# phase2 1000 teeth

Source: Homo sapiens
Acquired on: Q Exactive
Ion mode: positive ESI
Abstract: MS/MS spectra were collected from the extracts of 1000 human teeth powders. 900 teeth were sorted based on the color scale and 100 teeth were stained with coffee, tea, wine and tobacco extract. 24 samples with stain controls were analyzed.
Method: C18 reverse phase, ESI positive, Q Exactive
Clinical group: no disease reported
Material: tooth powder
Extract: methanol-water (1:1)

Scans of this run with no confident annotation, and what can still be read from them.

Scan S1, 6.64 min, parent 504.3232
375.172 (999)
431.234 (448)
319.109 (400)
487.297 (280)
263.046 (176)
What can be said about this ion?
[M+NH4]+ of C29H43O4P; best candidate, uncertain: CC(C)(C)c1cc2c(c(C(C)(C)C)c1)OP(=O)(O)Oc1c(cc(C(C)(C)C)cc1C(C)(C)C)C2.
Fragment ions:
  487.297: C29H44O4P+ loss of NH3
  431.234: C25H36O4P+ loss of C4H11N
  375.172: C21H28O4P+
  319.109: C17H20O4P+
  263.046: C13H12O4P+
Structure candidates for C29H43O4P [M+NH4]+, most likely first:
  CC(C)(C)c1cc2c(c(C(C)(C)C)c1)OP(=O)(O)Oc1c(cc(C(C)(C)C)cc1C(C)(C)C)C2 (63%)
  not listed (37%)

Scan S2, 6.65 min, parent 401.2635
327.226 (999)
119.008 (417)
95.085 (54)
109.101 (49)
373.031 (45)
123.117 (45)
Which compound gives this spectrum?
Candidate ion formulas, none certain: C20H37N2O6+ (90% of fragment height). If right, neutral C20H36N2O6, [M+H]+. Assuming C20H37N2O6+: fragment formulas: 327.226 C17H31N2O4+, 123.117 C9H15+, 119.008 C2H3N2O4+, 109.101 C8H13+, 95.085 C7H11+. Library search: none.

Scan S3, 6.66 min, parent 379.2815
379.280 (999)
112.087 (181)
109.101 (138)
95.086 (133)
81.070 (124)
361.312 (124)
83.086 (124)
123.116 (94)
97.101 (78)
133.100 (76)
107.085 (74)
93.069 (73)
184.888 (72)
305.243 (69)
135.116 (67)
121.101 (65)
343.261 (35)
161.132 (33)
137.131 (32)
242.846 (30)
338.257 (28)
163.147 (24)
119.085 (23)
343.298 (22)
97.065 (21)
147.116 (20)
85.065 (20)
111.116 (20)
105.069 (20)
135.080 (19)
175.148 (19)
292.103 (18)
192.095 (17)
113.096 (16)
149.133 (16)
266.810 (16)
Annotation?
Ion formula probably C21H40NaO4+.
Fragment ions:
  379.280: C21H40NaO4+ (precursor)
  175.148: C13H19+
  161.132: C12H17+
  149.133: C11H17+
  147.116: C11H15+
  137.131: C10H17+
  135.116: C10H15+
  135.080: C9H11O+
  133.100: C10H13+
  123.116: C9H15+
  121.101: C9H13+
  119.085: C9H11+
  113.096: C7H13O+
  111.116: C8H15+
  109.101: C8H13+
  107.085: C8H11+
  105.069: C8H9+
  97.101: C7H13+
  97.065: C6H9O+
  95.086: C7H11+
  93.069: C7H9+
  85.065: C5H9O+
  83.086: C6H11+
  81.070: C6H9+

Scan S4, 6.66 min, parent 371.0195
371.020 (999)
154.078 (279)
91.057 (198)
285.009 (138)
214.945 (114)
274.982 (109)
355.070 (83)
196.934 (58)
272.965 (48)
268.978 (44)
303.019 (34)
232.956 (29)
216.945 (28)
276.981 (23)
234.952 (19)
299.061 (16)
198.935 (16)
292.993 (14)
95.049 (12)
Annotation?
Reads as inorganic or metal-containing ion. A better scan would help confirm this.

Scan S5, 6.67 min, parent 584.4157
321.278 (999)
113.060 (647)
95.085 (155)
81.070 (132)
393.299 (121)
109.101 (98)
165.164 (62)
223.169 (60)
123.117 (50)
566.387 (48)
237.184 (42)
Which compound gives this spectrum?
Candidate ion formulas, none certain: C32H58NO8+ (96% of fragment height). If right, neutral C32H54O8, [M+NH4]+. Assuming C32H58NO8+: assigned ions: 393.299 C24H41O4+, 321.278 C21H37O2+, 237.184 C15H25O2+, 223.169 C14H23O2+, 165.164 C12H21+, 123.117 C9H15+, 113.060 C6H9O2+, 109.101 C8H13+, 95.085 C7H11+, 81.070 C6H9+. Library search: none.

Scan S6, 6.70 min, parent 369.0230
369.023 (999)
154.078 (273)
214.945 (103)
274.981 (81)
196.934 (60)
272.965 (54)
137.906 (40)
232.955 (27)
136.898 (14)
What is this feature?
Reads as inorganic or metal-containing ion.

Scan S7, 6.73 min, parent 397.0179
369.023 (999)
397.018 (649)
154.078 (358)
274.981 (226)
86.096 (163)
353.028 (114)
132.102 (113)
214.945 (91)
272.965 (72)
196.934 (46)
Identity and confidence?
Neutral losses: CO to 369.023, CO2 to 353.028. By mass alone: 132.102 C6H14NO2+, 86.096 C5H12N+. Candidate ion formulas, none certain: C19H14BrN2O3+ (90% of fragment height). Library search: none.

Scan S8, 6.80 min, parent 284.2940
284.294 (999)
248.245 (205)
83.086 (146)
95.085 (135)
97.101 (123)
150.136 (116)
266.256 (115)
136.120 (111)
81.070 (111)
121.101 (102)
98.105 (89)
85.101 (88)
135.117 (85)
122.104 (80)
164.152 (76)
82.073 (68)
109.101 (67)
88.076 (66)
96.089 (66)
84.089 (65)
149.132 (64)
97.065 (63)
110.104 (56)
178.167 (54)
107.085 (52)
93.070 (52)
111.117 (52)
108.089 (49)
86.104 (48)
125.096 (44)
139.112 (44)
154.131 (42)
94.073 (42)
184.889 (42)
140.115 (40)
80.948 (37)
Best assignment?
Ion C18H38NO+, likely [M+H]+ of C18H37NO; structure open.

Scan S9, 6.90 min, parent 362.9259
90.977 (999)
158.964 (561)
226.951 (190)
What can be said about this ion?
Reads as salt cluster ion (C5H5O10Na6+).

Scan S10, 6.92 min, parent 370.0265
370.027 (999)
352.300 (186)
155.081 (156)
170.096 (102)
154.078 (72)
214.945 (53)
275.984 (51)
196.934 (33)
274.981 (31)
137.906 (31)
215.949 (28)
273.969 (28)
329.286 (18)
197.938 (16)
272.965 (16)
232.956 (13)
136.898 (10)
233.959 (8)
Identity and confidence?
Reads as inorganic or metal-containing ion.

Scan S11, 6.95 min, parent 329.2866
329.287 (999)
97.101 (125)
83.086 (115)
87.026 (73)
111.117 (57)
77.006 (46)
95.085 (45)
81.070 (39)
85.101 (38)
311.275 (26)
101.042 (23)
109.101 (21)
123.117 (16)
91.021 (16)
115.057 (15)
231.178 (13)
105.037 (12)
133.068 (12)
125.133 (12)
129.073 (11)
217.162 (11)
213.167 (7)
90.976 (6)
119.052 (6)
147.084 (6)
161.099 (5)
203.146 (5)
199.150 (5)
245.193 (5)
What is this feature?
Ion C20H41OS+, likely [M+H]+ of C20H40OS; structure open.
Fragment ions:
  329.287: C20H41OS+ (precursor)
  311.275: C20H39S+ loss of H2O
  245.193: C14H29OS+ loss of C6H12
  231.178: C13H27OS+ loss of C7H14
  217.162: C12H25OS+
  213.167: C13H25S+
  203.146: C11H23OS+
  199.150: C12H23S+
  161.099: C8H17OS+
  147.084: C7H15OS+
  133.068: C6H13OS+
  129.073: C7H13S+
  125.133: C9H17+
  123.117: C9H15+
  119.052: C5H11OS+
  115.057: C6H11S+
  111.117: C8H15+
  109.101: C8H13+
  105.037: C4H9OS+
  101.042: C5H9S+
  97.101: C7H13+
  95.085: C7H11+
  91.021: C3H7OS+
  87.026: C4H7S+
  85.101: C6H13+
  83.086: C6H11+
  81.070: C6H9+
  77.006: C2H5OS+

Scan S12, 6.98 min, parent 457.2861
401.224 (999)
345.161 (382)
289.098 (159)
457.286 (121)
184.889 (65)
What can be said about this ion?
Ion C28H42O3P+, likely [M+H]+ of C28H41O3P; structure open.
Fragment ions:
  457.286: C28H42O3P+ (precursor)
  401.224: C24H34O3P+ loss of C4H8
  345.161: C20H26O3P+
  289.098: C16H18O3P+
Structure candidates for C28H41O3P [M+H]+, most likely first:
  CC(C)(C)c1cc(C(C)(C)C)c2op(O)oc3c(C(C)(C)C)cc(C(C)(C)C)cc3c2c1 (27%)
  not listed (73%)

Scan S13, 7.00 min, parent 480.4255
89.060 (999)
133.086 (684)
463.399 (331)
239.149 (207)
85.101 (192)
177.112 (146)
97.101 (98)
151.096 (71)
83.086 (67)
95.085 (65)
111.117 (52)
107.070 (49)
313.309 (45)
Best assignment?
[M+NH4]+ of C26H54O6; a weak lead is 2-[2-[2-[2-(2-hexadecoxyethoxy)ethoxy]ethoxy]ethoxy]ethanol, CCCCCCCCCCCCCCCCOCCOCCOCCOCCOCCO or something close to it.
Fragment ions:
  463.399: C26H55O6+ loss of NH3
  239.149: C10H23O6+
  151.096: C6H15O4+
  111.117: C8H15+
  107.070: C4H11O3+
  97.101: C7H13+
  95.085: C7H11+
  85.101: C6H13+
  83.086: C6H11+
Structure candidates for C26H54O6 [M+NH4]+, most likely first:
  2-[2-[2-[2-(2-hexadecoxyethoxy)ethoxy]ethoxy]ethoxy]ethanol, CCCCCCCCCCCCCCCCOCCOCCOCCOCCOCCO (69%)
  not listed (31%)

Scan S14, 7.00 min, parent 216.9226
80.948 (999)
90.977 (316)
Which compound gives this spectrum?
Reads as inorganic or metal-containing ion.

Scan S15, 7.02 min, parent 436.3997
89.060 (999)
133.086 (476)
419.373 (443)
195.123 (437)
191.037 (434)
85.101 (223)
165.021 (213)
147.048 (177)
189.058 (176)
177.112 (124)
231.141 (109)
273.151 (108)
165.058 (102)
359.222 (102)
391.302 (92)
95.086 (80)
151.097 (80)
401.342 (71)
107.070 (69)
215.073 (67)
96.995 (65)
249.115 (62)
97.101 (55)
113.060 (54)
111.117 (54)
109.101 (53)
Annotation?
Ion C24H54NO5+, likely [M+NH4]+ of C24H50O5; structure open.
Fragment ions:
  419.373: C24H51O5+ loss of NH3
  195.123: C8H19O5+
  151.097: C6H15O4+
  113.060: C6H9O2+
  111.117: C8H15+
  109.101: C8H13+
  107.070: C4H11O3+
  97.101: C7H13+
  95.086: C7H11+
  85.101: C6H13+
Structure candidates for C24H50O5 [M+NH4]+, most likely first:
  2-[2-[2-(2-hexadecoxyethoxy)ethoxy]ethoxy]ethanol, CCCCCCCCCCCCCCCCOCCOCCOCCOCCO (53%)
  not listed (47%)
